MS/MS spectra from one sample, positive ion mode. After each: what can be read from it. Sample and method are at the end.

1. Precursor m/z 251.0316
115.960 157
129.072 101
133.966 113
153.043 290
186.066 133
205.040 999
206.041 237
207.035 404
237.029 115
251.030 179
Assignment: Ion formula probably C10H8ClN4O2+. This scan alone may not settle the call. It comes off at 145 s.

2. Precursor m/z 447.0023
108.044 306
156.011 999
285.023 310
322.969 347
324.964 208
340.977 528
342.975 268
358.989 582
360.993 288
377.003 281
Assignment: No annotation. It comes off at 165 s.

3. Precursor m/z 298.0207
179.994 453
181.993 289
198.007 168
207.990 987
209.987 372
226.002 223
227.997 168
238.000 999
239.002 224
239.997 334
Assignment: Neutral losses: C2H4O2 to 238.000. It comes off at 187 s.

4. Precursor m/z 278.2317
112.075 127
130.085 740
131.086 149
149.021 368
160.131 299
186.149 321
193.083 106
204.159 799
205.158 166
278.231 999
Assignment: Ion formula probably C14H32NO4+. It comes off at 177 s.

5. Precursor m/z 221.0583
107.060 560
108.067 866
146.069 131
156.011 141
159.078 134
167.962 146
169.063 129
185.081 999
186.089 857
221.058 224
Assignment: Ion C10H10ClN4+, likely [M+H]+ of C10H9ClN4; structure open. It comes off at 166 s.
Peak formulas, by exact mass: 107.060 = C6H7N2+; 185.081 = C10H9N4+ (HCl lost); 221.058 = precursor

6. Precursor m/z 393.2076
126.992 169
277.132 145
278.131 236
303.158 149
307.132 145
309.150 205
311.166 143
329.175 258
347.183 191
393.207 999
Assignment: Ion formula probably C16H34NaO9+. This ion alone may not settle the call. Much of the strong signal is not assigned to this ion. It comes off at 147 s.

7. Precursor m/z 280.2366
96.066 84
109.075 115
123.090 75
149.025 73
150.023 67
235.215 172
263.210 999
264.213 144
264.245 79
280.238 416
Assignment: Neutral losses: NH3 to 263.210, CH3NO to 235.215. Formula candidates: C16H30N3O+, score 0.93. Top candidate: [M+H]+ of C16H29N3O. If C16H30N3O+: peaks explained: 263.210 C16H27N2O+, 235.215 C15H27N2+, 109.075 C6H9N2+. It comes off at 173 s.

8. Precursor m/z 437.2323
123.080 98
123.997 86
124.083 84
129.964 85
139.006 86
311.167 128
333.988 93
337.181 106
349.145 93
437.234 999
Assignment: Ion formula probably C18H38NaO10+. This ion alone may not settle the call. It comes off at 150 s.

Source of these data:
Sample origin: Homo sapiens
Mass spectrometer: maXis
Study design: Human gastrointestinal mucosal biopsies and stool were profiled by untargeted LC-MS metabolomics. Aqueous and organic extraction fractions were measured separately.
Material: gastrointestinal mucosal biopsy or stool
Method: organic extract, maXis
Data set: Human dataset
Tags: Human, Gastrointestinal tract
